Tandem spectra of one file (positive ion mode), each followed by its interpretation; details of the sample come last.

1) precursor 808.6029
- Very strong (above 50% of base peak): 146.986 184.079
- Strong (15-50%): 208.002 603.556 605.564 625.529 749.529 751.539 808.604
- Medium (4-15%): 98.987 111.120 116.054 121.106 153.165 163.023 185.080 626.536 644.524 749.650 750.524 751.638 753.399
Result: Precursor loses C3H9N to 749.529. Retention 12.6 min.

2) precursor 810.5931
- Very strong (above 50% of base peak): 184.073 [C5H15NO4P+]
- Medium (4-15%): 97.069 110.022 117.059 120.084 124.996 168.065 [C8H10NO3+] 169.848 183.918 185.078 207.996 208.018 239.231 265.252 [C18H33O+] 277.143 [C16H21O4+] 319.909 342.206 [C21H28NO3+] 498.009 562.430 627.521 629.559 746.388
Result: Likely formula C46H84NO8P ([M+H]+, ion C46H85NO8P+). Confidence 0.75. Retention 11.8 min.

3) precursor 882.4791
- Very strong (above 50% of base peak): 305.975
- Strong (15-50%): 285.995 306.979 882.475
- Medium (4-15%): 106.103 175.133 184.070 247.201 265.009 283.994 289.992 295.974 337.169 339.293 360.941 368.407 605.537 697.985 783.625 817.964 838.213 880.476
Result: No confident match or formula. Retention 12.5 min.

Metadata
Sample origin: Homo sapiens
MS platform: maXis
Material: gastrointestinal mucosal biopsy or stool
Method: aqueous extract, maXis
Project: Human dataset
Keywords: Human, Gastrointestinal tract
